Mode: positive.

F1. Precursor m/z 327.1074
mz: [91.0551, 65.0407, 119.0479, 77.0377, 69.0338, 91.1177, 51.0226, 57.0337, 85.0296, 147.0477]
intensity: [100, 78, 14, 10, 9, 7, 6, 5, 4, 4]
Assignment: C15H19O8+; most likely C15H18O8 as [M+H]+. No structure assigned. This scan alone may not settle the call.
Fragment ions: 51.0226 C4H3+; 57.0337 C3H5O+; 69.0338 C4H5O+; 77.0377 C6H5+; 91.0551 C7H7+

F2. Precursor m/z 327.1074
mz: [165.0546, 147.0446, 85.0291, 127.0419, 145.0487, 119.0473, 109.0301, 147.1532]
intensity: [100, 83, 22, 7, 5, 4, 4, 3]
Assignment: [M+H]+ of C15H18O8; probably Coumaroyl Hexoside, O=C(C=Cc1ccc(O)cc1)OC1OC(CO)C(O)C(O)C1O or a near isomer.
Fragment ions: 85.0291 C4H5O2+; 145.0487 C6H9O4+; 147.0446 C9H7O2+; 165.0546 C9H9O3+
Ranked candidates for C15H18O8 [M+H]+: Coumaroyl Hexoside, O=C(C=Cc1ccc(O)cc1)OC1OC(CO)C(O)C(O)C1O (0.31); O=C(O)C=Cc1ccc(OC2OC(CO)C(O)C(O)C2O)cc1 (0.07); O=C(C=Cc1ccccc1O)OC1OC(CO)C(O)C(O)C1O (0.04); O=C(C=Cc1ccc(O)cc1)OCC1OC(O)C(O)C(O)C1O (0.03); O=c1ccc2c(o1)CC(OC1OC(CO)C(O)C(O)C1O)C=C2 (0.03); none of these (0.52)

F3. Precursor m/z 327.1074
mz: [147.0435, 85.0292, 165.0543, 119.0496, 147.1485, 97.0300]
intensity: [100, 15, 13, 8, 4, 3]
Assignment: C15H19O8+; most likely C15H18O8 as [M+H]+. No structure assigned. This scan alone may not settle the call.
Fragment ions: 85.0292 C4H5O2+; 119.0496 C8H7O+; 147.0435 C9H7O2+; 165.0543 C9H9O3+

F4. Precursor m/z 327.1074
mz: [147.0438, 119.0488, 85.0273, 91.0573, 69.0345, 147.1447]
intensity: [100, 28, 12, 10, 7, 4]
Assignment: [M+H]+ of C15H18O8; probably Coumaroyl Hexoside, O=C(C=Cc1ccc(O)cc1)OC1OC(CO)C(O)C(O)C1O or a near isomer. This scan alone may not settle the call.
Fragment ions: 119.0488 C8H7O+; 147.0438 C9H7O2+
Ranked candidates for C15H18O8 [M+H]+: Coumaroyl Hexoside, O=C(C=Cc1ccc(O)cc1)OC1OC(CO)C(O)C(O)C1O (0.29); O=C(O)C=Cc1ccc(OC2OC(CO)C(O)C(O)C2O)cc1 (0.07); O=C(C=Cc1ccccc1O)OC1OC(CO)C(O)C(O)C1O (0.03); O=C(C=Cc1ccc(O)cc1)OCC1OC(O)C(O)C(O)C1O (0.03); O=c1ccc2c(o1)CC(OC1OC(CO)C(O)C(O)C1O)C=C2 (0.03); none of these (0.55)

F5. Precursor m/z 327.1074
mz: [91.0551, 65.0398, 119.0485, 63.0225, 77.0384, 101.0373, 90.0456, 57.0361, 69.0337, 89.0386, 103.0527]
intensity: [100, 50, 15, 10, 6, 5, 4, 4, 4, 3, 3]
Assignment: [M+H]+ of C15H18O8; probably Coumaroyl Hexoside, O=C(C=Cc1ccc(O)cc1)OC1OC(CO)C(O)C(O)C1O or a near isomer. Class: Cinnamic acids and derivatives. This scan alone may not settle the call.
Fragment ions: 63.0225 C5H3+; 77.0384 C6H5+; 91.0551 C7H7+; 119.0485 C8H7O+
Ranked candidates for C15H18O8 [M+H]+: Coumaroyl Hexoside, O=C(C=Cc1ccc(O)cc1)OC1OC(CO)C(O)C(O)C1O (0.29); O=C(O)C=Cc1ccc(OC2OC(CO)C(O)C(O)C2O)cc1 (0.07); O=C(C=Cc1ccccc1O)OC1OC(CO)C(O)C(O)C1O (0.03); O=C(C=Cc1ccc(O)cc1)OCC1OC(O)C(O)C(O)C1O (0.03); O=c1ccc2c(o1)CC(OC1OC(CO)C(O)C(O)C1O)C=C2 (0.03); none of these (0.55)

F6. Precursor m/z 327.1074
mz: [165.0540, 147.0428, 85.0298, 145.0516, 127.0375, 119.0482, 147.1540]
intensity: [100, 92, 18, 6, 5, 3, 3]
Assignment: The ion is C15H19O8+. This scan alone may not settle the call.

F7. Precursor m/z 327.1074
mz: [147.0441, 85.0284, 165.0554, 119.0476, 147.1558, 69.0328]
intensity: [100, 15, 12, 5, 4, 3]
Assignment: [M+H]+ of C15H18O8; probably Coumaroyl Hexoside, O=C(C=Cc1ccc(O)cc1)OC1OC(CO)C(O)C(O)C1O or a near isomer.
Fragment ions: 85.0284 C4H5O2+; 147.0441 C9H7O2+; 165.0554 C9H9O3+
Ranked candidates for C15H18O8 [M+H]+: Coumaroyl Hexoside, O=C(C=Cc1ccc(O)cc1)OC1OC(CO)C(O)C(O)C1O (0.31); O=C(O)C=Cc1ccc(OC2OC(CO)C(O)C(O)C2O)cc1 (0.07); O=C(C=Cc1ccccc1O)OC1OC(CO)C(O)C(O)C1O (0.04); O=C(C=Cc1ccc(O)cc1)OCC1OC(O)C(O)C(O)C1O (0.03); O=c1ccc2c(o1)CC(OC1OC(CO)C(O)C(O)C1O)C=C2 (0.03); none of these (0.52)

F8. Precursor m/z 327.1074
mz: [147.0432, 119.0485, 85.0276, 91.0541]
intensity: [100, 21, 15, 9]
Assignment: C15H19O8+; most likely C15H18O8 as [M+H]+. No structure assigned. This scan alone may not settle the call.
Fragment ions: 85.0276 C4H5O2+; 91.0541 C7H7+; 119.0485 C8H7O+; 147.0432 C9H7O2+

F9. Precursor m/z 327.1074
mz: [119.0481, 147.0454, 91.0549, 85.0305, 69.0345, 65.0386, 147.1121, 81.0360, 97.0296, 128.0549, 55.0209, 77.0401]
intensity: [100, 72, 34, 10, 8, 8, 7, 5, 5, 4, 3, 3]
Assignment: The ion is C15H19O8+. This scan alone may not settle the call.

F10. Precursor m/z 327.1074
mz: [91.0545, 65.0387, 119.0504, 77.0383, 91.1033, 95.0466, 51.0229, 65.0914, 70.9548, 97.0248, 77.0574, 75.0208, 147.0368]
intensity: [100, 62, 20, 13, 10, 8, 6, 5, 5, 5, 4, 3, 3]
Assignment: [M+H]+ of C15H18O8; probably Coumaroyl Hexoside, O=C(C=Cc1ccc(O)cc1)OC1OC(CO)C(O)C(O)C1O or a near isomer. Class: Cinnamic acids and derivatives. This scan alone may not settle the call.
Fragment ions: 51.0229 C4H3+; 65.0387 C5H5+; 77.0383 C6H5+; 91.0545 C7H7+
Ranked candidates for C15H18O8 [M+H]+: Coumaroyl Hexoside, O=C(C=Cc1ccc(O)cc1)OC1OC(CO)C(O)C(O)C1O (0.29); O=C(O)C=Cc1ccc(OC2OC(CO)C(O)C(O)C2O)cc1 (0.07); O=C(C=Cc1ccccc1O)OC1OC(CO)C(O)C(O)C1O (0.03); O=C(C=Cc1ccc(O)cc1)OCC1OC(O)C(O)C(O)C1O (0.03); O=c1ccc2c(o1)CC(OC1OC(CO)C(O)C(O)C1O)C=C2 (0.03); none of these (0.55)

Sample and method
Source: Ginkgo biloba
Acquired on: 6520B Q-TOF LC/MS
Material: trans-p-coumaric acid-4-O-glucopyranoside
Run type: standard
Dataset: MS/MS spectra of 48 purified compounds from Ginkgo Biloba
MassIVE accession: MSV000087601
